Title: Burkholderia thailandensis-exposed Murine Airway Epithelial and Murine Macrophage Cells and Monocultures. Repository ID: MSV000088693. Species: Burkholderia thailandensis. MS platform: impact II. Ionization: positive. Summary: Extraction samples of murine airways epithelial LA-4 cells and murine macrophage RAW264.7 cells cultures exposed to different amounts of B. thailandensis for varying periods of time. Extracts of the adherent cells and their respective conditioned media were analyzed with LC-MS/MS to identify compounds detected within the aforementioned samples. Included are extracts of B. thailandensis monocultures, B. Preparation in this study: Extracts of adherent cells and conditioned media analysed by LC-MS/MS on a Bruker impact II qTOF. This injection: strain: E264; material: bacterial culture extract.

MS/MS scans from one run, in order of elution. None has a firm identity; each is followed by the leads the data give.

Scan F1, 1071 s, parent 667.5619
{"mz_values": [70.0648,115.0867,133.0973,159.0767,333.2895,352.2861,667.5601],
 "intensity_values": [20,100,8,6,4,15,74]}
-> Best ion formula, uncertain: C39H75N2O6+.
Fragment ions: 70.0648 C4H8N+; 115.0867 C5H11N2O+; 133.0973 C5H13N2O2+; 159.0767 C6H11N2O3+; 667.5601 precursor

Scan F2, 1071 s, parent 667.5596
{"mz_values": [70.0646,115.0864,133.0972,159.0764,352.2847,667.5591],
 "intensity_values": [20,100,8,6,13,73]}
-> Best ion formula, uncertain: C39H75N2O6+. Likely class: Carboxylic acids and derivatives.
Fragment ions: 70.0646 C4H8N+; 115.0864 C5H11N2O+; 133.0972 C5H13N2O2+; 159.0764 C6H11N2O3+; 352.2847 C21H38NO3+; 667.5591 precursor

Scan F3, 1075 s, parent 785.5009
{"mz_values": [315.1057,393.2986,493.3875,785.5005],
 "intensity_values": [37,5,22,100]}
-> Tentatively CCCCCCCCCCCC(CC(=O)O)OC(=O)CC(CCCCCCCCCCC)OC1OC(C)C(O)C(O)C1OC1OC(C)C(O)C(O)C1O or a related isomer (C40H74O13, [M+Na]+). This scan alone may not settle the call.
Fragment ions: 315.1057 C12H20NaO8+; 393.2986 C22H42NaO4+; 785.5005 precursor
Ranked candidates for C40H74O13 [M+Na]+: CCCCCCCCCCCC(CC(=O)O)OC(=O)CC(CCCCCCCCCCC)OC1OC(C)C(O)C(O)C1OC1OC(C)C(O)C(O)C1O 0.58; other 0.42

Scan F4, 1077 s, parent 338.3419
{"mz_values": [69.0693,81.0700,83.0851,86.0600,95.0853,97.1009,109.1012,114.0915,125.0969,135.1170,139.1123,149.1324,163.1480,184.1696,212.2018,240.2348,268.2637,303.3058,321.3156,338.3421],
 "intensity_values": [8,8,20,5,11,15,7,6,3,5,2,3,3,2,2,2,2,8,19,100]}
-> A weak lead: FA 22:1 amide, C22H43NO, [M+H]+.
Fragment ions: 69.0693 C5H9+; 81.0700 C6H9+; 83.0851 C6H11+; 86.0600 C4H8NO+; 95.0853 C7H11+; 97.1009 C7H13+; 109.1012 C8H13+; 114.0915 C6H12NO+; 125.0969 C8H13O+; 135.1170 C10H15+; 139.1123 C9H15O+; 149.1324 C11H17+; 163.1480 C12H19+; 184.1696 C11H22NO+; 212.2018 C13H26NO+; 268.2637 C17H34NO+ loss of C5H10; 321.3156 C22H41O+ loss of NH3; 338.3421 precursor

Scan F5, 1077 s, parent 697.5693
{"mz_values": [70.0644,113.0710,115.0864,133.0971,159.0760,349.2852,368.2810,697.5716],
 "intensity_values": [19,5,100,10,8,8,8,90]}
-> Low-mass fragments fit 159.0760 C6H11N2O3+, 133.0971 C5H13N2O2+, 115.0864 C5H11N2O+, 113.0710 C5H9N2O+.

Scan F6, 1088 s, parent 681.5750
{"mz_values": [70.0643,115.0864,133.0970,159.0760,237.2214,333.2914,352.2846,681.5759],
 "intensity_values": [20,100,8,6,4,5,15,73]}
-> Tentatively CCCCCCCCCCCCCC(CC(=O)NC(CCCN)C(=O)O)OC(=O)CC(O)CCCCCCCC1CC1CCCCCC or a related isomer (C40H76N2O6, [M+H]+).
Fragment ions: 70.0643 C4H8N+; 115.0864 C5H11N2O+; 133.0970 C5H13N2O2+; 159.0760 C6H11N2O3+; 237.2214 C16H29O+; 352.2846 C21H38NO3+; 681.5759 precursor
Ranked candidates for C40H76N2O6 [M+H]+: CCCCCCCCCCCCCC(CC(=O)NC(CCCN)C(=O)O)OC(=O)C(O)CCCCCCCCC1CC1CCCCCC 0.30; CCCCCCCCCCCCCC(CC(=O)NC(CCCN)C(=O)O)OC(=O)CC(O)CCCCCCCC1CC1CCCCCC 0.30; other 0.40

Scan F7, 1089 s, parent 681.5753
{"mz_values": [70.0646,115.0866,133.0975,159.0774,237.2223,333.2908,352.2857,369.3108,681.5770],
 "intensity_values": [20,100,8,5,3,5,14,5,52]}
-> Tentatively CCCCCCCCCCCCCC(CC(=O)NC(CCCN)C(=O)O)OC(=O)CC(O)CCCCCCCC1CC1CCCCCC or a related isomer (C40H76N2O6, [M+H]+).
Fragment ions: 70.0646 C4H8N+; 115.0866 C5H11N2O+; 133.0975 C5H13N2O2+; 159.0774 C6H11N2O3+; 333.2908 C21H37N2O+; 352.2857 C21H38NO3+; 369.3108 C21H41N2O3+; 681.5770 precursor
Ranked candidates for C40H76N2O6 [M+H]+: CCCCCCCCCCCCCC(CC(=O)NC(CCCN)C(=O)O)OC(=O)C(O)CCCCCCCCC1CC1CCCCCC 0.30; CCCCCCCCCCCCCC(CC(=O)NC(CCCN)C(=O)O)OC(=O)CC(O)CCCCCCCC1CC1CCCCCC 0.30; other 0.40

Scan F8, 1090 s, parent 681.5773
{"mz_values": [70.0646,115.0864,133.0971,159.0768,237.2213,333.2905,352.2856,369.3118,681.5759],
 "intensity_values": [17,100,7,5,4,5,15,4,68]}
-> Tentatively CCCCCCCCCCCCCC(CC(=O)NC(CCCN)C(=O)O)OC(=O)CC(O)CCCCCCCC1CC1CCCCCC or a related isomer (C40H76N2O6, [M+H]+).
Fragment ions: 70.0646 C4H8N+; 115.0864 C5H11N2O+; 133.0971 C5H13N2O2+; 159.0768 C6H11N2O3+; 333.2905 C21H37N2O+; 352.2856 C21H38NO3+; 369.3118 C21H41N2O3+; 681.5759 precursor
Ranked candidates for C40H76N2O6 [M+H]+: CCCCCCCCCCCCCC(CC(=O)NC(CCCN)C(=O)O)OC(=O)C(O)CCCCCCCCC1CC1CCCCCC 0.30; CCCCCCCCCCCCCC(CC(=O)NC(CCCN)C(=O)O)OC(=O)CC(O)CCCCCCCC1CC1CCCCCC 0.30; other 0.40
